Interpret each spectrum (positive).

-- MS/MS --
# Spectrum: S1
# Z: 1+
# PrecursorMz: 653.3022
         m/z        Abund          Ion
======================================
     70.0656          100     C4H8N+
     72.0811            9    C4H10N+
     86.0604            8    C4H8NO+
     86.0967           13    C5H12N+
     91.0547            7      C7H7+
     91.8889            6
    120.0810           17    C8H10N+
    130.0651            6     C9H8N+
    143.0830            6
    171.0797            9
    198.0921           30  C13H12NO+
    199.1082           12 C9H15N2O3+
    210.0919           13  C14H12NO+
    227.1030           14 C10H15N2O4+
    228.1027           32 C14H14NO2+
    244.1301           10 C10H18N3O4+
    245.1313            7
    246.1142           13
    264.1234           33 C14H18NO4+
    295.1439           26 C18H19N2O2+
    325.1550            8 C19H21N2O3+
    344.1823            9 C15H26N3O6+
Interpretation: C30H45N4O12+; most likely C30H44N4O12 as [M+H]+. No structure assigned. Elutes at 4.5 min.
Candidates for C30H44N4O12 [M+H]+, with the chance of each: CC(C)C(NC(=O)C(CCC(=O)O)NC(=O)C1CCCN1C(=O)C(Cc1ccccc1)NCC(=O)C(O)C(O)C(O)CO)C(=O)O (in silico) 0.12; something else 0.88

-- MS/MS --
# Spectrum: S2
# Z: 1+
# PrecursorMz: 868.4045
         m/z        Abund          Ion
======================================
     70.0656          100     C4H8N+
     86.0967           15    C5H12N+
     87.0556            5   C3H7N2O+
     98.0601            6    C5H8NO+
    102.0551            7   C4H8NO2+
    126.0555            8   C6H8NO2+
    130.0509            5   C5H8NO3+
    152.1372            4
    167.1176            5  C9H15N2O+
    195.1132           27 C10H15N2O2+
    197.1279            4
    199.1076            6 C9H15N2O3+
    216.0984           11 C8H14N3O4+
    217.0827            8
    227.1026           26 C10H15N2O4+
    228.1349            5 C10H18N3O3+
    278.1143           10 C13H16N3O4+
    296.1243           14 C13H18N3O5+
    296.1610           11 C14H22N3O4+
    324.1559           36 C15H22N3O5+
    454.8505            5
    546.1301            5
Interpretation: C37H58N9O15+; most likely C37H57N9O15 as [M+H]+. No structure assigned. Likely class: Polypeptides. Elutes at 4.5 min.

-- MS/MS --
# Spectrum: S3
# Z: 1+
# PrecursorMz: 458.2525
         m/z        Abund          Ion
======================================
     60.0563           11
     70.0656          100     C4H8N+
     86.0967            5    C5H12N+
     98.0602            4
    112.0872           44   C5H10N3+
    115.0868           10  C5H11N2O+
    120.0811            7    C8H10N+
    127.0868           16  C6H11N2O+
    140.0822           13  C6H10N3O+
    152.0820            4
    154.0977           12  C7H12N3O+
    155.0817           23 C7H11N2O2+
    157.1088           30  C6H13N4O+
    169.1088           65  C7H13N4O+
    186.1352            4  C7H16N5O+
    197.1037           40 C8H13N4O2+
    214.1311            9 C8H16N5O2+
    217.1341           13 C13H17N2O+
    311.1833           13 C13H23N6O3+
    413.2303           13 C21H29N6O3+ (loss of CH3NO)
    430.2572          100 C21H32N7O3+ (loss of CO)
    458.2520           76 C22H32N7O4+ precursor
Interpretation: Best ion formula, uncertain: C22H32N7O4+. Likely class: Carboxylic acids and derivatives. Elutes at 4.6 min.
Candidates for C22H31N7O4 [M+H]+, with the chance of each: N=C(N)NCCCC1NC(=O)CNC(=O)C2CCCN2C(=O)C(Cc2ccccc2)NC1=O (in silico) 0.08; N=C(N)NCCCC1NC(=O)C(Cc2ccccc2)NC(=O)C2CCCN2C(=O)CNC1=O (in silico) 0.04; something else 0.88

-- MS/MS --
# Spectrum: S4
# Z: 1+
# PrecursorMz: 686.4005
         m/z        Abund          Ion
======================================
     60.0561            3
     70.0656          100     C4H8N+
     86.0967            3
     98.0602            3
    112.0871           30   C5H10N3+
    113.0714            2
    115.0870            4  C5H11N2O+
    120.0810            4    C8H10N+
    127.0869           11  C6H11N2O+
    140.0818            6  C6H10N3O+
    154.0978            5  C7H12N3O+
    155.0817           18 C7H11N2O2+
    157.1087           12  C6H13N4O+
    169.1088           43  C7H13N4O+
    183.1499            2
    186.1355            3
    197.1037           20 C8H13N4O2+
    214.1307            4
    217.1343            8 C13H17N2O+
    229.1553           25 C11H21N2O3+
    413.2315            3
    686.4044            4 C33H52N9O7+ precursor
Interpretation: Tentatively CCC(C)C(NC(=O)C1CCCN1C(=O)C(Cc1ccccc1)NC(=O)C1CCCN1C(=O)CNC(=O)C(N)CCCNC(=N)N)C(=O)O or a related isomer (C33H51N9O7, [M+H]+). Likely class: Polypeptides. Elutes at 4.6 min.
Candidates for C33H51N9O7 [M+H]+, with the chance of each: CCC(C)C(NC(=O)C1CCCN1C(=O)C(Cc1ccccc1)NC(=O)C1CCCN1C(=O)CNC(=O)C(N)CCCNC(=N)N)C(=O)O 0.60; something else 0.40

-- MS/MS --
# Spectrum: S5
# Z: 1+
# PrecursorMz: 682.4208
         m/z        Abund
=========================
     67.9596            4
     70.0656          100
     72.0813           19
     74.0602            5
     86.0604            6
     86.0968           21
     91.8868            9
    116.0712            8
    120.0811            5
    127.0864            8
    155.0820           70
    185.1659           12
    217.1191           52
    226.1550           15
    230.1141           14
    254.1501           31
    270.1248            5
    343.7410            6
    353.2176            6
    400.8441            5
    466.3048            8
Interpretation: By mass alone: 155.0820 C7H11N2O2+, 127.0864 C6H11N2O+, 120.0811 C8H10N+, 116.0712 C5H10NO2+, 86.0968 C5H12N+, 86.0604 C4H8NO+, 74.0602 C3H8NO+, 72.0813 C4H10N+, 70.0656 C4H8N+. Often a marker: 86.0968 (leucine or isoleucine immonium), 70.0656 (proline immonium); isomers are possible. Elutes at 4.6 min.

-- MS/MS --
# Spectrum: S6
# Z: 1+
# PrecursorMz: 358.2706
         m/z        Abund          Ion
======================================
     69.0704            3
     70.0655            4     C4H8N+
     86.0967          100    C5H12N+
    116.0709            2
    132.1019            2
    199.1809           46 C11H23N2O+
    227.1759           17 C12H23N2O2+
    245.1868            6 C12H25N2O3+
Interpretation: C18H36N3O4+; most likely C18H35N3O4 as [M+H]+. No structure assigned. Elutes at 4.6 min.
Candidates for C18H35N3O4 [M+H]+, with the chance of each: Leu-leu-leu, CC(C)CC(N)C(=O)NC(CC(C)C)C(=O)NC(CC(C)C)C(=O)O 0.15; Ile-Ile-Ile, CCC(C)C(N)C(=O)NC(C(=O)NC(C(=O)O)C(C)CC)C(C)CC 0.04; something else 0.81

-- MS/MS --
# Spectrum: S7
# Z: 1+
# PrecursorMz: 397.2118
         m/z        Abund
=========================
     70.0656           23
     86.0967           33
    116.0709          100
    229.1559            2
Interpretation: Tentative formulas, best first: C23H29N2O4+, score 0.15. By mass alone: 116.0709 C5H10NO2+, 86.0967 C5H12N+, 70.0656 C4H8N+. Often a marker: 86.0967 (leucine or isoleucine immonium), 70.0656 (proline immonium); isomers are possible. Elutes at 4.6 min.

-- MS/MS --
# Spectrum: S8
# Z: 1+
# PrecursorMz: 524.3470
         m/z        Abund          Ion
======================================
     70.0656           78     C4H8N+
     72.0812           16    C4H10N+
     86.0967           14    C5H12N+
    116.0709           30  C5H10NO2+
    169.1339          100  C9H17N2O+
    185.1653           23 C10H21N2O+
    197.1288           80 C10H17N2O2+
    211.1446            2
    213.1602           17 C11H21N2O2+
    215.1395            3
    229.1553            2
    310.2131           14 C16H28N3O3+
    312.1924           27 C15H26N3O4+
    381.2861            5 C20H37N4O3+
    409.2832            4
Interpretation: Tentatively CC(C)CC(NC(=O)C(N)C(C)C)C(=O)N1CCCC1C(=O)NC(C(=O)N1CCCC1C(=O)O)C(C)C or a related isomer (C26H45N5O6, [M+H]+). Likely class: Polypeptides. Elutes at 4.6 min.
Candidates for C26H45N5O6 [M+H]+, with the chance of each: CC(C)CC(NC(=O)C(N)C(C)C)C(=O)N1CCCC1C(=O)NC(C(=O)N1CCCC1C(=O)O)C(C)C 0.61; CCC(C)C(NC(=O)C(N)C(C)C)C(=O)N1CCCC1C(=O)NC(C(=O)N1CCCC1C(=O)O)C(C)C (in silico) 0.03; something else 0.36

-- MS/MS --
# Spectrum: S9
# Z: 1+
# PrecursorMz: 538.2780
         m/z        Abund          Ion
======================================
     70.0656          100     C4H8N+
     84.0812            7    C5H10N+
     86.0966           15    C5H12N+
     91.0546            6      C7H7+
     91.8880           10
    116.0709           20  C5H10NO2+
    120.0812           15    C8H10N+
    129.1027            7  C6H13N2O+
    171.0804            9   C12H11O+
    198.0919           26  C13H12NO+
    210.0920            7  C14H12NO+
    228.1032           16 C14H14NO2+
    229.1556           27 C11H21N2O3+
    244.1301           10 C10H18N3O4+
    246.1126           15 C14H16NO3+
    264.1238           39 C14H18NO4+
    295.1448           29 C18H19N2O2+
    325.1556            9
    343.1655           15 C19H23N2O4+
    376.2244            6 C20H30N3O4+
    454.2339           27 C25H32N3O5+ (loss of CH8O4)
    502.2547           12 C26H36N3O7+ (loss of 2 H2O)
Interpretation: Best ion formula, uncertain: C26H40N3O9+. Elutes at 4.6 min.
Candidates for C26H39N3O9 [M+H]+, with the chance of each: CC(C)CC(NC(=O)C1CCCN1C(=O)C(Cc1ccccc1)NCC(=O)C(O)C(O)C(O)CO)C(=O)O (in silico) 0.06; CCC(C)C(NC(=O)C1CCCN1C(=O)C(Cc1ccccc1)NCC(=O)C(O)C(O)C(O)CO)C(=O)O (in silico) 0.05; something else 0.89

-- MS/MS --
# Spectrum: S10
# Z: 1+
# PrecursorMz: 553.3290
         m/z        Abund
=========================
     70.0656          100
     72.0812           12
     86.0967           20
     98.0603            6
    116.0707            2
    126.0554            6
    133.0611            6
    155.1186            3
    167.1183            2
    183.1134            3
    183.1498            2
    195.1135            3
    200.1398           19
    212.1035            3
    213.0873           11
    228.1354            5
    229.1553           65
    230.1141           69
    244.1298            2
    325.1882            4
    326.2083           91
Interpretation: By mass alone: 126.0554 C6H8NO2+, 98.0603 C5H8NO+, 86.0967 C5H12N+, 72.0812 C4H10N+, 70.0656 C4H8N+. Often a marker: 86.0967 (leucine or isoleucine immonium), 70.0656 (proline immonium); isomers are possible. Elutes at 4.7 min.

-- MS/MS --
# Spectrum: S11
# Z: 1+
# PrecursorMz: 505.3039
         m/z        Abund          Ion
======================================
     70.0656           61     C4H8N+
     86.0967           10    C5H12N+
    136.0760           15   C8H10NO+
    183.1494            4 C10H19N2O+
    229.1553          100 C11H21N2O3+
    249.1603            8 C14H21N2O2+
Interpretation: Tentatively CCC(C)C(NC(=O)C1CCCN1C(=O)C(NC(=O)C(N)Cc1ccc(O)cc1)C(C)CC)C(=O)O or a related isomer (C26H40N4O6, [M+H]+). Elutes at 4.7 min.

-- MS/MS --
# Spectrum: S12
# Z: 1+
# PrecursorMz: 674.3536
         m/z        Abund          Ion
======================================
     70.0656          100     C4H8N+
     72.0813            7    C4H10N+
     86.0967           11    C5H12N+
     91.8860            4
     91.8908            3
    115.0870            7  C5H11N2O+
    120.0810           24    C8H10N+
    126.0555            4   C6H8NO2+
    171.0782            3
    173.0925            6 C7H13N2O3+
    183.1496            8 C10H19N2O+
    186.1522            3
    195.1134            3
    217.1343           20 C13H17N2O+
    226.1192           11 C10H16N3O3+
    233.9149            3
    245.1287            7 C14H17N2O2+
    335.6795            3
    430.2298            5 C18H32N5O7+
    451.4188            3
    511.5471            3
    549.1815            3
Interpretation: Tentatively CC(C)C(NC(=O)C(CO)NC(=O)C(CCC(N)=O)NC(=O)C1CCCN1C(=O)C1CCCN1C(=O)C(N)Cc1ccccc1)C(=O)O or a related isomer (C32H47N7O9, [M+H]+). Likely class: Polypeptides. Elutes at 4.7 min.
Candidates for C32H47N7O9 [M+H]+, with the chance of each: CC(C)C(NC(=O)C(CO)NC(=O)C(CCC(N)=O)NC(=O)C1CCCN1C(=O)C1CCCN1C(=O)C(N)Cc1ccccc1)C(=O)O 0.68; something else 0.32

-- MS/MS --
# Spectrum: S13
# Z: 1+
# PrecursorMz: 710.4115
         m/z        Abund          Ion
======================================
     55.0549            5      C4H7+
     70.0656           70     C4H8N+
     72.0812          100    C4H10N+
     86.0967           46    C5H12N+
    127.0869           18  C6H11N2O+
    155.0819           15 C7H11N2O2+
    169.1340           21  C9H17N2O+
    181.0975           11 C9H13N2O2+
    185.1652            4 C10H21N2O+
    197.1284            9 C10H17N2O2+
    199.1077            8 C9H15N2O3+
    209.0922           13 C10H13N2O3+
    215.1396           59 C10H19N2O3+
    227.1031            4 C10H15N2O4+
    272.1612           16 C12H22N3O4+
    280.1661           13 C14H22N3O3+
    308.1611            6 C15H22N3O4+
    326.1736            3
    385.2473            3
    393.2513            4 C20H33N4O4+
    421.2407            2
    478.2667            2
Interpretation: Likely CC(C)CC(NC(=O)C(NC(=O)C1CCCN1C(=O)C(N)CCC(=O)O)C(C)C)C(=O)NCC(=O)N1CCCC1C(=O)NC(C(=O)O)C(C)C or a close isomer (C33H55N7O10, [M+H]+). Elutes at 4.7 min.
Candidates for C33H55N7O10 [M+H]+, with the chance of each: CC(C)CC(NC(=O)C(NC(=O)C1CCCN1C(=O)C(N)CCC(=O)O)C(C)C)C(=O)NCC(=O)N1CCCC1C(=O)NC(C(=O)O)C(C)C 0.74; something else 0.26

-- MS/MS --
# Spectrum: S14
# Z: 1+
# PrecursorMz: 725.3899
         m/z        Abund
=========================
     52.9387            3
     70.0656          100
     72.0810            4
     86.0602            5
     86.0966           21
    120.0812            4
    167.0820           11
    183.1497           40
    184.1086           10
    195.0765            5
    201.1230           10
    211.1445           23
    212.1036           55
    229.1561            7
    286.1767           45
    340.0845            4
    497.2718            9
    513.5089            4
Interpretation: By mass alone: 167.0820 C8H11N2O2+, 86.0966 C5H12N+, 70.0656 C4H8N+. Often a marker: 86.0966 (leucine or isoleucine immonium), 70.0656 (proline immonium); isomers are possible. Elutes at 4.7 min.

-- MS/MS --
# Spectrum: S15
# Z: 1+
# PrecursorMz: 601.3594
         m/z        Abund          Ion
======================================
     70.0656           87     C4H8N+
     72.0812           21    C4H10N+
     84.0446           24    C4H6NO+
     86.0605           11    C4H8NO+
     86.0968          100    C5H12N+
     91.8896           13
    101.0712           12   C4H9N2O+
    102.0550           32   C4H8NO2+
    118.0866           13  C5H12NO2+
    155.0824            7 C7H11N2O2+
    183.1497           10 C10H19N2O+
    196.1452           42 C10H18N3O+
    197.1286           52 C10H17N2O2+
    214.1555           21 C10H20N3O2+
    215.1394           11 C10H19N2O3+
    224.1399           20 C11H18N3O2+
    225.1239           16 C11H17N2O3+
    242.1504           23 C11H20N3O3+
    283.2581            6
    354.1668            9 C16H24N3O6+
    371.1952           15 C18H29NO7+•
    535.0483            7
Interpretation: Best ion formula, uncertain: C27H49N6O9+. This scan alone may not settle the call. Elutes at 4.8 min.

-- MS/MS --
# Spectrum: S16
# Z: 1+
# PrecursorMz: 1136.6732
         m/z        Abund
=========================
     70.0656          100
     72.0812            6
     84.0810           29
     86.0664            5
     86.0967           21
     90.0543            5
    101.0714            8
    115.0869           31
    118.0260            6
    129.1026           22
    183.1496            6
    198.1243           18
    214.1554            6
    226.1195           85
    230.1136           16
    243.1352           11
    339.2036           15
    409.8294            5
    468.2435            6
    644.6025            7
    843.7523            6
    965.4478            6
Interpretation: By mass alone: 129.1026 C6H13N2O+, 115.0869 C5H11N2O+, 101.0714 C4H9N2O+, 86.0967 C5H12N+, 84.0810 C5H10N+, 72.0812 C4H10N+, 70.0656 C4H8N+. Often a marker: 86.0967 (leucine or isoleucine immonium), 84.0810 (lysine or pipecolate immonium), 70.0656 (proline immonium); isomers are possible. Elutes at 4.8 min.

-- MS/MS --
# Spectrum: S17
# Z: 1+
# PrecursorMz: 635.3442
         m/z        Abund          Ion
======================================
     70.0656          100     C4H8N+
     72.0812            5    C4H10N+
     84.0449            2
     86.0967           30    C5H12N+
     98.0604            4    C5H8NO+
    120.0810            3
    126.0551            4
    171.0766            3
    183.1498            7 C10H19N2O+
    195.1136            4 C10H15N2O2+
    199.1072            3
    211.1454            3
    213.0883            2
    217.1189           33 C9H17N2O4+
    229.1540            3
    230.1140            3
    296.1612            6 C14H22N3O4+
    314.1717           66 C14H24N3O5+
    395.3303            2
Interpretation: Best ion formula, uncertain: C30H47N6O9+. Elutes at 4.8 min.

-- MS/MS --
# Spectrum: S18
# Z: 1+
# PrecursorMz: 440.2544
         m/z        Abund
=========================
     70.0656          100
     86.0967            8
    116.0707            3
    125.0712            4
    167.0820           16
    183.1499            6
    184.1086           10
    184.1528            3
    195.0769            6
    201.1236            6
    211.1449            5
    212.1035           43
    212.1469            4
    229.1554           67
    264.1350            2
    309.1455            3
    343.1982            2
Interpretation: By mass alone: 167.0820 C8H11N2O2+, 86.0967 C5H12N+, 70.0656 C4H8N+. Often a marker: 70.0656 (proline immonium); isomers are possible. Elutes at 4.8 min.

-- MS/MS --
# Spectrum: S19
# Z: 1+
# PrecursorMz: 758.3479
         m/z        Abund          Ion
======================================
     70.0656          100     C4H8N+
    101.0710           12   C4H9N2O+
    125.0712           23   C6H9N2O+
    127.0870            8  C6H11N2O+
    130.0657           18     C9H8N+
    132.0810           11    C9H10N+
    159.0921           83  C10H11N2+
    170.0605           13   C11H8NO+
    183.1124            8 C9H15N2O2+
    184.1083           15 C8H14N3O2+
    195.0774           13 C9H11N2O3+
    212.1039           11 C9H14N3O3+
    228.1355           11 C10H18N3O3+
    229.1198           14  C11H13N6+
    234.0878            7 C11H12N3O3+
    251.1152            6 C11H15N4O3+
    252.0997            7  C12H10N7+
    256.1449            8 C15H18N3O+
    285.0879            9
    294.1244           23 C17H16N3O2+
    339.1473            6
    398.1838           11
Interpretation: Best ion formula, uncertain: C34H48N9O11+. Elutes at 4.8 min.

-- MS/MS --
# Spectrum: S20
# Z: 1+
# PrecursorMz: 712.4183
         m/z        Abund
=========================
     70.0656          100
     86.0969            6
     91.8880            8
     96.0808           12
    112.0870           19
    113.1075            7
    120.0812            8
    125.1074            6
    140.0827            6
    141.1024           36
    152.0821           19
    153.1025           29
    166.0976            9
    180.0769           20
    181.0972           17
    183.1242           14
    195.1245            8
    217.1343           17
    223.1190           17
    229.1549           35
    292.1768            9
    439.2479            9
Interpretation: By mass alone: 166.0976 C8H12N3O+, 153.1025 C8H13N2O+, 152.0821 C7H10N3O+, 141.1024 C7H13N2O+, 125.1074 C7H13N2+, 120.0812 C8H10N+, 113.1075 C6H13N2+, 112.0870 C5H10N3+, 96.0808 C6H10N+, 86.0969 C5H12N+, 70.0656 C4H8N+. Often a marker: 70.0656 (proline immonium); isomers are possible. Elutes at 4.9 min.

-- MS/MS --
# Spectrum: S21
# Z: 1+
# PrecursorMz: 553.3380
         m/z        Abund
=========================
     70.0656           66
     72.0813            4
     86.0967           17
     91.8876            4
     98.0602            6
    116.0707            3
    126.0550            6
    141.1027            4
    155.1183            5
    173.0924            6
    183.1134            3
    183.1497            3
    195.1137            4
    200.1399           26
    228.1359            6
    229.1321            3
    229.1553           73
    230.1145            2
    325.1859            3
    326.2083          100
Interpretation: By mass alone: 173.0924 C7H13N2O3+, 126.0550 C6H8NO2+, 98.0602 C5H8NO+, 86.0967 C5H12N+, 70.0656 C4H8N+. Often a marker: 86.0967 (leucine or isoleucine immonium), 70.0656 (proline immonium); isomers are possible. Elutes at 5.0 min.

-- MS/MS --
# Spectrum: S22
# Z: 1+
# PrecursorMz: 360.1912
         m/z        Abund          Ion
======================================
     70.0656          100     C4H8N+
     72.0814           11    C4H10N+
     86.0968            6    C5H12N+
     91.8888            2
     98.0603            7    C5H8NO+
    116.0709            4
    120.0812            6    C8H10N+
    126.0553            7   C6H8NO2+
    147.0762            2
    155.1185            3
    195.1130            3
    201.1063            8
    213.1223            2
    245.1287            2
    263.1123            2
    263.1400           47 C14H19N2O3+ (loss of C5H7NO)
    360.1929           28 C19H26N3O4+ precursor
Interpretation: Tentatively Pro-Pro-Phe, O=C(O)C(Cc1ccccc1)NC(=O)C1CCCN1C(=O)C1CCCN1 or a related isomer (C19H25N3O4, [M+H]+). Elutes at 5.0 min.
Candidates for C19H25N3O4 [M+H]+, with the chance of each: Pro-Pro-Phe, O=C(O)C(Cc1ccccc1)NC(=O)C1CCCN1C(=O)C1CCCN1 0.55; Pro-Phe-Pro, O=C(NC(Cc1ccccc1)C(=O)N1CCCC1C(=O)O)C1CCCN1 0.04; something else 0.41

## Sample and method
Organism: Bacteroides thetaiotaomicron
MS platform: Q Exactive
Preparation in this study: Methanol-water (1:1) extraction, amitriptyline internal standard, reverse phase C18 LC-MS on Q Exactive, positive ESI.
Setting: anaerobic
Strain: VPI-5482
Material: culture supernatant
Time: 24 h
Medium: diluted BHI
Dose: 20 uL
Treatment: phloretin
Method: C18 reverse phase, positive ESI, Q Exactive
Extract: methanol-water (1:1)
Title: Bacteroides thetaiotaomicron
Repository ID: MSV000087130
